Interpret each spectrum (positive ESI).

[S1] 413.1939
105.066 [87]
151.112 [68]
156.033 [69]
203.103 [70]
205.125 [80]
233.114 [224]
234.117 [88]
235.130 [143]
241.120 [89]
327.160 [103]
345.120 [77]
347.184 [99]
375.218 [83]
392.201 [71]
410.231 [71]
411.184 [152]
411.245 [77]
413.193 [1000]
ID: Best ion formula, uncertain: C22H30NaO6+. Retention 207 s.

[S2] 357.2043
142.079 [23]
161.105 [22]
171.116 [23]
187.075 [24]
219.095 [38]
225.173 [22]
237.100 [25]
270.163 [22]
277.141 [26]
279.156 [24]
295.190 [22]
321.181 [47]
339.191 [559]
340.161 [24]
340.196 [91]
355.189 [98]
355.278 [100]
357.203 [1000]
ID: Best ion formula, uncertain: C20H30NaO4+. Retention 211 s.
Assigned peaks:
  m/z 279.156 C14H24NaO4+ loss of C6H6
  m/z 339.191 C20H28NaO3+ loss of H2O
  m/z 357.203 C20H30NaO4+ (precursor)

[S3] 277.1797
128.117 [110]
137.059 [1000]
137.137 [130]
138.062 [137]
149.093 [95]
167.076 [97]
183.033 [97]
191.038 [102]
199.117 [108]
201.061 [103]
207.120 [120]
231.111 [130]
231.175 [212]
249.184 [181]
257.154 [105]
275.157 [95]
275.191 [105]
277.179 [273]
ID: Best ion formula, uncertain: C17H25O3+. Retention 220 s.
Assigned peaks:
  m/z 137.059 C8H9O2+ loss of C9H16O
  m/z 231.175 C16H23O+ loss of CH2O2
  m/z 249.184 C16H25O2+ loss of CO
  m/z 277.179 C17H25O3+ (precursor)
Ranked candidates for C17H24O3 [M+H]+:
  0.19 shogaol, CCCCCC=CC(=O)CCc1ccc(O)c(OC)c1
  0.05 1-(3-hydroxy-4-methoxyphenyl)dec-3-en-5-one, CCCCCC(=O)C=CCCc1ccc(OC)c(O)c1
  0.76 something else

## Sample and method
Organism: Cyanobacteria
Instrument: maXis
Preparation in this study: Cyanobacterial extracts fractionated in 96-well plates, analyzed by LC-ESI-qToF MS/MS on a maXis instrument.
Method: LC-ESI-qToF MS/MS, maXis
Dataset: Cyanobacteria
